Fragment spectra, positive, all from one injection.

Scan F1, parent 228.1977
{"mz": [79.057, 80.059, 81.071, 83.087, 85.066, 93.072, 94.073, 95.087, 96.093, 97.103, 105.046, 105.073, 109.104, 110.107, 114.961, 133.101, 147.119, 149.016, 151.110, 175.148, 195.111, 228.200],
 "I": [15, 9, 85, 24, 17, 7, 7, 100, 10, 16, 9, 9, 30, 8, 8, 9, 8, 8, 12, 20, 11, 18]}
Ion formula C13H26NO2+; adduct and structure open. This scan alone may not settle the call. Some main peaks are unassigned, so the spectrum may be mixed. Elutes at 2.9 min.

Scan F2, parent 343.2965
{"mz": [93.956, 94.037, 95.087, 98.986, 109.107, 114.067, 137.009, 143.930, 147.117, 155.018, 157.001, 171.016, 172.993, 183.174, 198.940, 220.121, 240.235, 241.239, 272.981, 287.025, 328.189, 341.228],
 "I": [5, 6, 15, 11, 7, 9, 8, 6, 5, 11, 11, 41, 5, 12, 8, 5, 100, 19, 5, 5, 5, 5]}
Tentative composition C19H39N2O3+. Likely class: Carboxylic acids and derivatives. Elutes at 2.9 min.
Peak assignments: 240.235 = C15H30NO+ (loss of C4H9NO2) | 183.174 = C12H23O+ (loss of C7H16N2O2) | 147.117 = C11H15+ (loss of C8H24N2O3)

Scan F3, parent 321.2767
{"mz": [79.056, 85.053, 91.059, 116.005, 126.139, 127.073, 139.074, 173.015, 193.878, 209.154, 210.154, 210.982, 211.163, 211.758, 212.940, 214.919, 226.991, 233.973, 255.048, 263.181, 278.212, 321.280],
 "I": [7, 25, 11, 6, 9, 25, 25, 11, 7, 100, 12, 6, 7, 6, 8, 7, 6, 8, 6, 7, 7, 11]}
No formula scored well. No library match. Elutes at 3.0 min.

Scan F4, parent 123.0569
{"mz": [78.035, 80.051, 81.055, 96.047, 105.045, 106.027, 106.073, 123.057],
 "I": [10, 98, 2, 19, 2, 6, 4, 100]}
Mass differences fit HCN to 96.047, HNCO to 80.051, CH3NO to 78.035. No formula scored well. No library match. Elutes at 3.2 min.

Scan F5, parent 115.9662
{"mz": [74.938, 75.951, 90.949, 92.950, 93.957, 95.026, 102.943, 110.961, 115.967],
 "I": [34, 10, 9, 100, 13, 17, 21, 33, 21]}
Reads as inorganic or metal-containing ion. Elutes at 3.3 min.

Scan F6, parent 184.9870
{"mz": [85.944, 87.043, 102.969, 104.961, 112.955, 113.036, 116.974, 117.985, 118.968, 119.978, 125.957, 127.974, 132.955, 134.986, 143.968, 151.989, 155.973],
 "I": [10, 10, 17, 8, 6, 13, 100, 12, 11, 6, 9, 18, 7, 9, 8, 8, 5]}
Reads as inorganic or metal-containing ion. This scan alone may not settle the call. Elutes at 3.4 min.

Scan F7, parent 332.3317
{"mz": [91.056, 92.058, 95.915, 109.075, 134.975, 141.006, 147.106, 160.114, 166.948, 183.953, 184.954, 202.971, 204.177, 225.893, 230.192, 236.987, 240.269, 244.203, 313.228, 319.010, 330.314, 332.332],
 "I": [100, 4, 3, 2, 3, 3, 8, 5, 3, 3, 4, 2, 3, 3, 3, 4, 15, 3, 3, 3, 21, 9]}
Tentatively Benzyl-dimethyl-tetradecylammonium, CCCCCCCCCCCCCC[N+](C)(C)Cc1ccccc1 or a related isomer (C23H42N, [M]+). Likely class: Benzene and substituted derivatives. Elutes at 3.5 min.
Structure candidates, most likely first: Benzyl-dimethyl-tetradecylammonium, CCCCCCCCCCCCCC[N+](C)(C)Cc1ccccc1 as [M]+ (0.56) | N-benzylhexadecan-1-amine, CCCCCCCCCCCCCCCCNCc1ccccc1 as [M+H]+ (0.07) | Piptamine(antibiotic), CCCCCCCCCCCCCCCN(C)Cc1ccccc1 as [M+H]+ (0.04) | something else (0.33)
Peak assignments: 332.332 = C23H42N+ (precursor) | 240.269 = C16H34N+ (loss of C7H8) | 91.056 = C7H7+

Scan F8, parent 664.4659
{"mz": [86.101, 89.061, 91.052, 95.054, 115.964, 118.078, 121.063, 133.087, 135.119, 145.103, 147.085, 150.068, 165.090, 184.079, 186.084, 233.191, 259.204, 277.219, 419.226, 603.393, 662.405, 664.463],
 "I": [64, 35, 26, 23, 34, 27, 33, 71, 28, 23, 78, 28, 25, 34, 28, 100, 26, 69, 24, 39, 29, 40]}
Ion formula C34H66NO11+; adduct and structure open. This scan alone may not settle the call. Elutes at 3.5 min.
Peak assignments: 664.463 = C34H66NO11+ (precursor) | 419.226 = C20H35O9+ | 277.219 = C18H29O2+ | 259.204 = C18H27O+ | 233.191 = C16H25O+ | 165.090 = C10H13O2+ | 133.087 = C6H13O3+ | 121.063 = C8H9O+ | 89.061 = C4H9O2+

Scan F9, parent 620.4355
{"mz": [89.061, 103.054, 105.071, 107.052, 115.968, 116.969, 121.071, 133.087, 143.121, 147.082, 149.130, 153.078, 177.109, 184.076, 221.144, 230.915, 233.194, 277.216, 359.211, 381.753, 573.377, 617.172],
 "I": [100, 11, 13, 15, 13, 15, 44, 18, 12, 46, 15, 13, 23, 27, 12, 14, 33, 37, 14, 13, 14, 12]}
Tentative composition C32H62NO10+. This scan alone may not settle the call. Elutes at 3.6 min.
Peak assignments: 277.216 = C18H29O2+ | 184.076 = C12H10NO+ | 147.082 = C10H11O+ | 133.087 = C6H13O3+ | 105.071 = C8H9+ | 103.054 = C8H7+ | 89.061 = C4H9O2+

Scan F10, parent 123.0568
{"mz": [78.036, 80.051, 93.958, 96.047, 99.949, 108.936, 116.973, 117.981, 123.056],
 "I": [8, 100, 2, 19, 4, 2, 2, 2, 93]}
Mass differences fit HCN to 96.047, HNCO to 80.051. No formula scored well. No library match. Elutes at 3.6 min.

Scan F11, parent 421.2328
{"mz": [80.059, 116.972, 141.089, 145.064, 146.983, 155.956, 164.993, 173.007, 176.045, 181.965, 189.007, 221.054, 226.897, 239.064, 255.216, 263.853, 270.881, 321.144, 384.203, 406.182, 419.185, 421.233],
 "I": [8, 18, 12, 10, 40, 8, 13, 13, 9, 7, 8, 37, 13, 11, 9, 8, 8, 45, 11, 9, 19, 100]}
Tentatively Tri(butoxyethyl)phosphate, CCCCOCCOP(=O)(OCCOCCCC)OCCOCCCC (C18H39O7P, [M+Na]+). Elutes at 3.7 min.
Structure candidates for C18H39O7P [M+Na]+, most likely first: Tri(butoxyethyl)phosphate, CCCCOCCOP(=O)(OCCOCCCC)OCCOCCCC (0.69) | tris(6-hydroxyhexyl) phosphate, O=P(OCCCCCCO)(OCCCCCCO)OCCCCCCO (0.07) | tris[2-(2-methylpropoxy)ethyl] phosphate, CC(C)COCCOP(=O)(OCCOCC(C)C)OCCOCC(C)C (0.04) | something else (0.20)
Peak assignments: 421.233 = C18H39NaO7P+ (precursor) | 321.144 = C12H27NaO6P+ (loss of C6H12O) | 239.064 = C6H17NaO6P+ (loss of C12H22O) | 221.054 = C6H15NaO5P+ | 141.089 = C6H14NaO2+

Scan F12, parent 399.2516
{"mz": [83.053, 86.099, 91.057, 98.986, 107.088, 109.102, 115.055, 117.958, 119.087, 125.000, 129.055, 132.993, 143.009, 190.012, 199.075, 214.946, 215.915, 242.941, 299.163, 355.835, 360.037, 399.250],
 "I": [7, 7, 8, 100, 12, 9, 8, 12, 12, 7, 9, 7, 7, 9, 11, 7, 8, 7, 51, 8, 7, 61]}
Tentatively Tri(butoxyethyl)phosphate, CCCCOCCOP(=O)(OCCOCCCC)OCCOCCCC (C18H39O7P, [M+H]+). Likely class: Organic phosphoric acids and derivatives. Elutes at 3.7 min.
Structure candidates for C18H39O7P [M+H]+, most likely first: Tri(butoxyethyl)phosphate, CCCCOCCOP(=O)(OCCOCCCC)OCCOCCCC (0.56) | something else (0.44)
Peak assignments: 399.250 = C18H40O7P+ (precursor) | 299.163 = C12H28O6P+ (loss of C6H12O) | 129.055 = C6H9O3+ | 125.000 = C2H6O4P+ | 119.087 = C9H11+ | 115.055 = C9H7+ | 109.102 = C8H13+ | 98.986 = H4O4P+

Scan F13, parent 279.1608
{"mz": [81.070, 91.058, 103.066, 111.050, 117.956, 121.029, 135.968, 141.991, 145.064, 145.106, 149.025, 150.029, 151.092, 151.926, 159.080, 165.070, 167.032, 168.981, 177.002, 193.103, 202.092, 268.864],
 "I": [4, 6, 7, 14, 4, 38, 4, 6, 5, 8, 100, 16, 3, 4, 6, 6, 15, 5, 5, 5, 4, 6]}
C16H23O4+; most likely C16H22O4 as [M+H]+. No structure assigned. Some main peaks are unassigned, so the spectrum may be mixed. Elutes at 3.8 min.

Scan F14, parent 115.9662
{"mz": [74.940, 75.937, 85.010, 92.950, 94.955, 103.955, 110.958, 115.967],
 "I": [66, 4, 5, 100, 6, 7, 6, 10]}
Reads as inorganic or metal-containing ion. Elutes at 3.8 min.

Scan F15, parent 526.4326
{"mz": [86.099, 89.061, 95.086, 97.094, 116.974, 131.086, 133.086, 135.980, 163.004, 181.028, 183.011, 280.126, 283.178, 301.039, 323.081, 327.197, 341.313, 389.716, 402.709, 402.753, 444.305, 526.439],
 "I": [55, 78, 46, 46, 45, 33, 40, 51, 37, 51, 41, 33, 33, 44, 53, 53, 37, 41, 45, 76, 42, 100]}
No formula scored well. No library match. Elutes at 3.9 min.

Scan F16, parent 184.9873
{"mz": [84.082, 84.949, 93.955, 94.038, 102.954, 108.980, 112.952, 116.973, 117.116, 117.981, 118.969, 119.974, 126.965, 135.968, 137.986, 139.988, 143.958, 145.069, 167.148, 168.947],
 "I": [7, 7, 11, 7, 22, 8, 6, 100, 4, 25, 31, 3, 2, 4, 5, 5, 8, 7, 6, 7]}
Reads as inorganic or metal-containing ion. Elutes at 4.0 min.

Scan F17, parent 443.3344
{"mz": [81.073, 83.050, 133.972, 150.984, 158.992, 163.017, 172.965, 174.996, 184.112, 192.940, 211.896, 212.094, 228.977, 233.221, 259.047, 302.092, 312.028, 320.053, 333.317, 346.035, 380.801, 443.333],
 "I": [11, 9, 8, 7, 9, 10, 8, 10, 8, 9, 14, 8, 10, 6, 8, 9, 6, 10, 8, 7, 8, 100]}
Ion formula C23H48NaO6+; adduct and structure open. This ion alone may not settle the call. Elutes at 4.0 min.

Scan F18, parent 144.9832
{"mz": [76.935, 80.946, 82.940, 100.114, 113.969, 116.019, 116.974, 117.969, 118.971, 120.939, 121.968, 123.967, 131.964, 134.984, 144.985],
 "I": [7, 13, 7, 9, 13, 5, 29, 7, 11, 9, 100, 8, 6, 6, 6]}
Reads as inorganic or metal-containing ion. Elutes at 4.1 min.

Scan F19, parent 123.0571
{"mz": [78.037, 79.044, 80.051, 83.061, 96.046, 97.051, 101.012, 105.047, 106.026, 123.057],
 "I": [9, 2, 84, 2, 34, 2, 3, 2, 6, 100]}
Mass differences fit HCN to 96.046, HNCO to 80.051, CH3NO to 78.037. No formula scored well. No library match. Elutes at 4.3 min.

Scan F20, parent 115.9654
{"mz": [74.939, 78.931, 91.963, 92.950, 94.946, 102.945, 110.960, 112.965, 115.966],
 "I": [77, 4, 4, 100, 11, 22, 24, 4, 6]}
Reads as inorganic or metal-containing ion. Elutes at 4.3 min.

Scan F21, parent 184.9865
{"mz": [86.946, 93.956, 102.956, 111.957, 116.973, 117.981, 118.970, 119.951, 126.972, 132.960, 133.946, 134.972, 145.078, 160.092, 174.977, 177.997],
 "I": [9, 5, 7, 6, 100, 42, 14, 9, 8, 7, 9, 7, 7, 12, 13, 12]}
Reads as inorganic or metal-containing ion. This scan alone may not settle the call. Elutes at 4.5 min.

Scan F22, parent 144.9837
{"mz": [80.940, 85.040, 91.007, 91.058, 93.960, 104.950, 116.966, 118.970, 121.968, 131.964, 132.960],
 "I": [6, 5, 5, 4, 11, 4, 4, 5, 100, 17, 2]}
Reads as inorganic or metal-containing ion. Elutes at 4.7 min.

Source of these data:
Instrument: maXis
Sample: run type: blank
Project: Heart sections from Trypanosoma cruzi-infected mice
Keywords: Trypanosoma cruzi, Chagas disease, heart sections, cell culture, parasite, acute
